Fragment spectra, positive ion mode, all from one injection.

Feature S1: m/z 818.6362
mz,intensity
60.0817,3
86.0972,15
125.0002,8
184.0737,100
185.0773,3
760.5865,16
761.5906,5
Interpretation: Tentative composition C47H90NNaO6P+. This ion alone may not settle the call. (p = 0.88). Retention time: 773 s.
Fragment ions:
  86.0972 C5H12N+

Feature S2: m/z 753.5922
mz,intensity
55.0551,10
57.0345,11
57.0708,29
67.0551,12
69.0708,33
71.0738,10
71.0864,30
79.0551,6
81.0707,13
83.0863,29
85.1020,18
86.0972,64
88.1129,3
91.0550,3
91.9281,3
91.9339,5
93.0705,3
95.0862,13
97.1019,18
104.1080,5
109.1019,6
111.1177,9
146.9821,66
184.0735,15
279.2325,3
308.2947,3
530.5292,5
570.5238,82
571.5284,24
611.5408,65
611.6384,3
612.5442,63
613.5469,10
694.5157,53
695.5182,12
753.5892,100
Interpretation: C41H83N2NaO6P+; most likely C41H83N2O6P as [M+Na]+. No structure assigned. (p = 0.75). Retention time: 773 s.
Fragment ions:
  55.0551 C4H7+
  57.0345 C3H5O+
  57.0708 C4H9+
  67.0551 C5H7+
  69.0708 C5H9+
  71.0864 C5H11+
  79.0551 C6H7+
  81.0707 C6H9+
  83.0863 C6H11+
  85.1020 C6H13+
  86.0972 C5H12N+
  95.0862 C7H11+
  97.1019 C7H13+
  104.1080 C5H14NO+
  109.1019 C8H13+
  111.1177 C8H15+
  612.5442 C35H76NNaO3P+
  694.5157 C38H74NNaO6P+ (loss of C3H9N)
  753.5892 C41H83N2NaO6P+ (precursor)

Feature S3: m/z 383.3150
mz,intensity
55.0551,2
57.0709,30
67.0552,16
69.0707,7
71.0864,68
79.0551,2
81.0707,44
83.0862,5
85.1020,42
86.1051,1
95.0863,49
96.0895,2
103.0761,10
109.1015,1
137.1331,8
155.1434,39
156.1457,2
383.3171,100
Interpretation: Tentative composition C23H43O4+. Retention time: 777 s.
Fragment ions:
  57.0709 C4H9+
  67.0552 C5H7+
  69.0707 C5H9+
  71.0864 C5H11+
  81.0707 C6H9+
  83.0862 C6H11+
  85.1020 C6H13+
  95.0863 C7H11+
  103.0761 C5H11O2+
  137.1331 C10H17+
  155.1434 C10H19O+
  383.3171 C23H43O4+ (precursor)

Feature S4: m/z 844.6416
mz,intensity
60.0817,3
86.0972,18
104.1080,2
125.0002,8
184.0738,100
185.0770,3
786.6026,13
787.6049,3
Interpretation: Tentative composition C47H91NO9P+. Likely class: Glycerophospholipids. (p = 0.65). Retention time: 777 s.
Fragment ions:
  86.0972 C5H12N+
  125.0002 C2H6O4P+
  786.6026 C44H85NO8P+ (loss of C3H6O)

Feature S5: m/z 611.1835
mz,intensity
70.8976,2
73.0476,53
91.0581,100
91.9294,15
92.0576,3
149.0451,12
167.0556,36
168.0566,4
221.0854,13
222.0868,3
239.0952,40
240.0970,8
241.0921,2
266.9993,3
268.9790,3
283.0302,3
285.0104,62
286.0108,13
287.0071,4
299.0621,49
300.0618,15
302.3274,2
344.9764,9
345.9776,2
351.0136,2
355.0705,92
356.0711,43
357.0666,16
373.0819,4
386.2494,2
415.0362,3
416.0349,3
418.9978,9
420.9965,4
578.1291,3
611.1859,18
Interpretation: Likely siloxane background ion. (p = 0.95). Retention time: 777 s.

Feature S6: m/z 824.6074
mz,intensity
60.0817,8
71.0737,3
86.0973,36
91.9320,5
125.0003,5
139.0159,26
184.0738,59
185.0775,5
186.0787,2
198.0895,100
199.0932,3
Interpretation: Low-mass fragments fit 86.0973 C5H12N+, 60.0817 C3H10N+. Formula: undetermined. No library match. Retention time: 778 s.

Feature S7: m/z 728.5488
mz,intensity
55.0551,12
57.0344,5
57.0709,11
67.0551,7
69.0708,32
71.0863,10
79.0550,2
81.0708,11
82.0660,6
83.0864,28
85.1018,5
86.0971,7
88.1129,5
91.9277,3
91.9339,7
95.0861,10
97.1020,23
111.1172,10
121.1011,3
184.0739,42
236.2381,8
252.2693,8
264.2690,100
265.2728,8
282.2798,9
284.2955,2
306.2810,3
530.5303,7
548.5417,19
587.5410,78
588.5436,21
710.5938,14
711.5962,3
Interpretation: Low-mass fragments fit 111.1172 C8H15+, 97.1020 C7H13+, 95.0861 C7H11+, 88.1129 C5H14N+, 86.0971 C5H12N+, 85.1018 C6H13+, 83.0864 C6H11+, 82.0660 C5H8N+, 81.0708 C6H9+, 71.0863 C5H11+, 69.0708 C5H9+, 67.0551 C5H7+, 57.0709 C4H9+, 57.0344 C3H5O+, 55.0551 C4H7+. Formula: undetermined. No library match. Retention time: 783 s.

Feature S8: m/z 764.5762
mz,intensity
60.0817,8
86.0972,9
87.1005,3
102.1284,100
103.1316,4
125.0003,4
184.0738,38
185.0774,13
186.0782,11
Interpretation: Low-mass fragments fit 102.1284 C6H16N+, 86.0972 C5H12N+, 60.0817 C3H10N+. Formula: undetermined. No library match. Retention time: 783 s.

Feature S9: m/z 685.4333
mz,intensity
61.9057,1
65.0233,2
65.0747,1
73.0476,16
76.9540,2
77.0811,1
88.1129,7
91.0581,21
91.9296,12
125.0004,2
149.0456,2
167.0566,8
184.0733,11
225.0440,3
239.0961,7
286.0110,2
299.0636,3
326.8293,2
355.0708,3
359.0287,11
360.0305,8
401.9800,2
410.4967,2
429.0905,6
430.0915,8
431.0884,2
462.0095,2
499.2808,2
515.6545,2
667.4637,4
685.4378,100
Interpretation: Likely siloxane background ion. (p = 0.95). Retention time: 786 s.

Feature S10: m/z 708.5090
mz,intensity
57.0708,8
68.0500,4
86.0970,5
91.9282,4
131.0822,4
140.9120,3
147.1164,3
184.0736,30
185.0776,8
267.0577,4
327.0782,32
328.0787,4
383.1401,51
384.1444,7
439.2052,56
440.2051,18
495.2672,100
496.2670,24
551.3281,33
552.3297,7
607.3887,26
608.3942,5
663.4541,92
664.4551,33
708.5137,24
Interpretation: Mass differences fit C2H7N to 663.4541. Low-mass fragments fit 86.0970 C5H12N+, 57.0708 C4H9+. Formula: undetermined. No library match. Retention time: 786 s.

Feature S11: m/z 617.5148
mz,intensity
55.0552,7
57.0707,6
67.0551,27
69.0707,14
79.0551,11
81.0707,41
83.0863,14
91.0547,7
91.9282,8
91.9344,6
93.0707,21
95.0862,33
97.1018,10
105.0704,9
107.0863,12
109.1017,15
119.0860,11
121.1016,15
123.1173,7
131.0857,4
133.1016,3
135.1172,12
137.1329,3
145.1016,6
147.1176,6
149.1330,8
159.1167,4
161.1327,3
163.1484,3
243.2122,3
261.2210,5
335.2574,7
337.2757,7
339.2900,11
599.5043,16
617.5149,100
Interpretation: Tentative composition C39H69O5+. (p = 0.70). Retention time: 787 s.
Fragment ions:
  55.0552 C4H7+
  57.0707 C4H9+
  67.0551 C5H7+
  69.0707 C5H9+
  79.0551 C6H7+
  81.0707 C6H9+
  83.0863 C6H11+
  91.0547 C7H7+
  93.0707 C7H9+
  95.0862 C7H11+
  97.1018 C7H13+
  105.0704 C8H9+
  107.0863 C8H11+
  109.1017 C8H13+
  119.0860 C9H11+
  121.1016 C9H13+
  123.1173 C9H15+
  131.0857 C10H11+
  133.1016 C10H13+
  135.1172 C10H15+
  137.1329 C10H17+
  145.1016 C11H13+
  147.1176 C11H15+
  149.1330 C11H17+
  159.1167 C12H15+
  161.1327 C12H17+
  163.1484 C12H19+
  243.2122 C18H27+
  261.2210 C18H29O+
  335.2574 C21H35O3+
  337.2757 C21H37O3+
  339.2900 C21H39O3+
  599.5043 C39H67O4+ (loss of H2O)
  617.5149 C39H69O5+ (precursor)

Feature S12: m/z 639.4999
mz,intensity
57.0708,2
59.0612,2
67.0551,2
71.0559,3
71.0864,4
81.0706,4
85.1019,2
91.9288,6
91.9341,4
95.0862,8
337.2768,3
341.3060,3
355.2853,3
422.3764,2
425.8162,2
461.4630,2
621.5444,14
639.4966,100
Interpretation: Tentative composition C39H68NaO5+. This ion alone may not settle the call. (p = 0.57). Retention time: 789 s.
Fragment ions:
  57.0708 C4H9+
  67.0551 C5H7+
  71.0864 C5H11+
  81.0706 C6H9+
  85.1019 C6H13+
  95.0862 C7H11+
  337.2768 C21H37O3+
  341.3060 C21H41O3+
  639.4966 C39H68NaO5+ (precursor)

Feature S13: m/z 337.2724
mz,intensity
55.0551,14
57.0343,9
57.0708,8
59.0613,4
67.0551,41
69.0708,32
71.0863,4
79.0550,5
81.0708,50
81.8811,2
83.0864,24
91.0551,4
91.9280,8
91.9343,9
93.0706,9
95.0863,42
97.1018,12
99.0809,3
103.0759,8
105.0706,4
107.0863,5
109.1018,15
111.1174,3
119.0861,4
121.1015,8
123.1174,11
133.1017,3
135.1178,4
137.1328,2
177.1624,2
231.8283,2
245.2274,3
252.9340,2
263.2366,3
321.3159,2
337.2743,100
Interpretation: Tentatively the lipid MG 18:2 (C21H38O4, [M+H-H2O]+). (p = 0.69). Retention time: 789 s.
Fragment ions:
  55.0551 C4H7+
  57.0343 C3H5O+
  57.0708 C4H9+
  67.0551 C5H7+
  69.0708 C5H9+
  71.0863 C5H11+
  79.0550 C6H7+
  81.0708 C6H9+
  83.0864 C6H11+
  91.0551 C7H7+
  93.0706 C7H9+
  95.0863 C7H11+
  97.1018 C7H13+
  99.0809 C6H11O+
  103.0759 C5H11O2+
  105.0706 C8H9+
  107.0863 C8H11+
  109.1018 C8H13+
  111.1174 C8H15+
  119.0861 C9H11+
  121.1015 C9H13+
  123.1174 C9H15+
  133.1017 C10H13+
  135.1178 C10H15+
  137.1328 C10H17+
  245.2274 C18H29+ (loss of C3H8O3)
  263.2366 C18H31O+ (loss of C3H6O2)
  337.2743 C21H37O3+ (precursor)

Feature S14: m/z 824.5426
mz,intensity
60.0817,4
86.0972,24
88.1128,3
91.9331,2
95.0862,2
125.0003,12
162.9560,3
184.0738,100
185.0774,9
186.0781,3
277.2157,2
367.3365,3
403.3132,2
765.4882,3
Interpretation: Tentative composition C45H79NO10P+. Retention time: 789 s.
Fragment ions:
  86.0972 C5H12N+
  125.0003 C2H6O4P+

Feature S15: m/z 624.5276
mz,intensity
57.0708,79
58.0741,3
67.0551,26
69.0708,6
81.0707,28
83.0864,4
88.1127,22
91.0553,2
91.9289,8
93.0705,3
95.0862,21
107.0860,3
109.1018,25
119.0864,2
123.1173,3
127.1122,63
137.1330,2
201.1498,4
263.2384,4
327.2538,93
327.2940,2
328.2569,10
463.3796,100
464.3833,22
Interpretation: Low-mass fragments fit 109.1018 C8H13+, 95.0862 C7H11+, 88.1127 C5H14N+, 81.0707 C6H9+, 69.0708 C5H9+, 67.0551 C5H7+, 57.0708 C4H9+. Formula: undetermined. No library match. Retention time: 790 s.

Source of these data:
Sample origin: Homo sapiens
Instrument: Q-Exactive
Preparation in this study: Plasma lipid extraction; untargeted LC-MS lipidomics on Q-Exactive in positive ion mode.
Method: positive mode LC-MS, Q-Exactive
Clinical group: early-stage lung cancer
Material: plasma
Data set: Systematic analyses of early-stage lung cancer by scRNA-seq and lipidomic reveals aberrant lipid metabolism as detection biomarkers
